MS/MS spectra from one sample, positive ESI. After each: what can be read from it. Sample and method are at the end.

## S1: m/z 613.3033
strong (>30%): 95.060 [C5H7N2+] 520.210 [C33H30NO5+ (loss of C2H11N3O)] 613.303 [precursor]
medium (5-30%): 87.044 [C4H7O2+] 89.060 109.005 111.055 [C5H7N2O+] 233.071 [C15H9N2O+] 249.117 255.052 [C12H7N4O3+] 268.092 [C11H14N3O5+] 299.077 [C14H11N4O4+] 347.670 463.815 497.225 [C34H29N2O2+ (loss of CH12N2O4)] 521.215 547.973 595.347
weak (<5%): 79.054 [C6H7+] 96.050
Assignment: Best ion formula, uncertain: C35H41N4O6+. A better scan would help confirm this. (p = 0.68). Observed at 2.7 min.

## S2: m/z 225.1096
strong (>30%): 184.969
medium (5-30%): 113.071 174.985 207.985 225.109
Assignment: Best ion formula, uncertain: C10H18NaO4+. The call may need more than this one scan. Some main peaks are unassigned, so the spectrum may be mixed. Observed at 2.7 min.

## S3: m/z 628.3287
strong (>30%): 89.060 [C4H9O2+] 133.086
medium (5-30%): 87.044 [C4H7O2+] 90.063 109.005 134.090 153.032 177.112 [C8H17O4+] 249.116 445.882 497.237 497.307
weak (<5%): 90.944 91.116 91.930 342.954
Assignment: Best ion formula, uncertain: C27H46N7O10+. The call may need more than this one scan. (p = 0.53). Observed at 2.7 min.

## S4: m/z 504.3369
strong (>30%): 89.060 [C4H9O2+] 133.086
medium (5-30%): 87.044 [C4H7O2+] 177.112 [C8H17O4+] 459.280 [C20H43O11+ (loss of C2H7N)]
weak (<5%): 504.338 [precursor]
Assignment: Tentatively CCOCCOCCOCCOCCOCCOCCOCCOCCOCCOCCO (C22H46O11, [M+NH4]+). Likely class: Organooxygen compounds. (p = 0.64). Observed at 2.7 min.
Structure candidates for C22H46O11 [M+NH4]+, most likely first: CCOCCOCCOCCOCCOCCOCCOCCOCCOCCOCCO: 64%; OCCOCCOCCOCCOCCCCOCCOCCOCCOCCOCCO: 3%; none of these: 33%

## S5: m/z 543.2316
strong (>30%): 233.070 [C13H10N2NaO+] 277.095 [C15H14N2NaO2+] 497.227 [C25H34N2NaO7+ (loss of CH2O2)]
medium (5-30%): 163.028 189.043 [C11H6N2Na+] 207.054 [C11H8N2NaO+] 251.080 [C13H12N2NaO2+] 259.085 [C15H12N2NaO+] 303.111 [C17H16N2NaO2+] 321.122 [C17H18N2NaO3+] 453.201 498.230
weak (<5%): 365.149 [C19H22N2NaO4+ (loss of C7H14O5)] 409.174
Assignment: Best ion formula, uncertain: C26H36N2NaO9+. Another ion of the same compound would help confirm this. (p = 0.68). Observed at 2.7 min.

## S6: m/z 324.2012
strong (>30%): 113.060 [C6H9O2+] 164.071 [C9H10NO2+ (loss of C5H20O5)] 182.081
medium (5-30%): 89.060 [C4H9O2+] 124.076 [C7H10NO+] 136.076 [C8H10NO+ (loss of C6H20O6)] 165.074 183.085
Assignment: Best ion formula, uncertain: C14H30NO7+. Another ion of the same compound would help confirm this. (p = 0.80). Observed at 2.8 min.

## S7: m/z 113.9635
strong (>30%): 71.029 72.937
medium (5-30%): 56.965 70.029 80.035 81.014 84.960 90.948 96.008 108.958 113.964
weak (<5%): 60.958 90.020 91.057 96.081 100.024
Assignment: Likely iron adduct ion: FeC2H4NO+. A better scan would help confirm this. (p = 0.95). Observed at 2.8 min.

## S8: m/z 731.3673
strong (>30%): 569.314 [C24H50NaO13+ (loss of C6H10O5)] 731.368 [precursor]
weak (<5%): 89.060 [C4H9O2+] 570.317
Assignment: C30H60NaO18+; most likely C30H60O18 as [M+Na]+. No structure assigned. (p = 0.76). Observed at 2.8 min.
Structure candidates for C30H60O18 [M+Na]+, most likely first: OCCOCCOCCOCCOCCOCCOCCOCCOCCOCCOCCOCCOC1OC(CO)C(O)C(O)C1O (in silico): 16%; none of these: 84%

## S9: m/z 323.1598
strong (>30%): 164.071 [C9H10NO2+ (loss of C7H13NO3)] 182.081 [C9H12NO3+ (loss of C7H11NO2)]
medium (5-30%): 124.076 [C7H10NO+ (loss of C9H13NO4)] 136.076 [C8H10NO+ (loss of C8H13NO4)]
weak (<5%): 165.074
Assignment: Best ion formula, uncertain: C16H23N2O5+. (p = 0.51). Observed at 2.8 min.

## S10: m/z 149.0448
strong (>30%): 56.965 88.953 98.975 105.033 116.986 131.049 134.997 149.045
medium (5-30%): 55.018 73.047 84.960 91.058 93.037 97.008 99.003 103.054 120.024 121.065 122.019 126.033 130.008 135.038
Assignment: Best ion formula, uncertain: C5H9O5+. The call may need more than this one scan. Some main peaks are unassigned, so the spectrum may be mixed. Observed at 2.8 min.

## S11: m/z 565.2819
strong (>30%): 89.060 [C4H9O2+] 133.086 565.283 [precursor]
medium (5-30%): 87.044 [C4H7O2+] 90.063 177.112 [C8H17O4+]
weak (<5%): 134.089
Assignment: C24H46NaO13+; most likely C24H46O13 as [M+Na]+. No structure assigned. Another ion of the same compound would help confirm this. (p = 0.80). Observed at 2.8 min.

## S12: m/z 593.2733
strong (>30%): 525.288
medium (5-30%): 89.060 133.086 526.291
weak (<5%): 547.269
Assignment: Fragments with one fitting formula: 89.060 C4H9O2+. Formula: undetermined. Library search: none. Observed at 2.9 min.

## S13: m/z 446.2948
strong (>30%): 89.060 [C4H9O2+] 105.070 [C8H9+] 133.086 271.129 428.854
medium (5-30%): 70.065 79.054 [C6H7+] 86.097 87.044 [C4H7O2+] 95.085 [C7H11+] 103.039 [C4H7O3+] 106.073 107.085 [C8H11+] 177.112 [C8H17O4+] 181.024 243.000 249.118 261.010 290.105 350.875 368.887 410.841
Assignment: Best ion formula, uncertain: C19H44NO10+. Likely class: Organooxygen compounds. (p = 0.59). Observed at 2.9 min.
Structure candidates for C19H40O10 [M+NH4]+, most likely first: OCCOCCOCCOCCOCCCOCCOCCOCCOCCO (in silico): 8%; nonaethylene glycol monomethyl ether, COCCOCCOCCOCCOCCOCCOCCOCCOCCO: 7%; none of these: 85%

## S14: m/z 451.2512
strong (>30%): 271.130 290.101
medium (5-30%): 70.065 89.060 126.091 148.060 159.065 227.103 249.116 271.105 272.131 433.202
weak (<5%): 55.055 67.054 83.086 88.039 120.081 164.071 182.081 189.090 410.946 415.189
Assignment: Composition C19H40NaO10+; not identified further. Another ion of the same compound would help confirm this. Some main peaks are unassigned, so the spectrum may be mixed. Observed at 2.9 min.

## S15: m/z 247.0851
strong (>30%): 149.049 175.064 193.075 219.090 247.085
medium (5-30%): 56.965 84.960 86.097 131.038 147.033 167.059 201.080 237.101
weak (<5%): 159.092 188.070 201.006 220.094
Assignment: Likely calcium adduct ion: CaC10H18NO2Na+. (p = 0.62). Observed at 2.9 min.

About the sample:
Organism: Homo sapiens
Instrument: Q Exactive
Study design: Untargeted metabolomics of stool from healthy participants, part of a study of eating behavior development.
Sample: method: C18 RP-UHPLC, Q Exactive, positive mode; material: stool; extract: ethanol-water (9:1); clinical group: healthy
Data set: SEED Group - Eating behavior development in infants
Keywords: Metabolomics
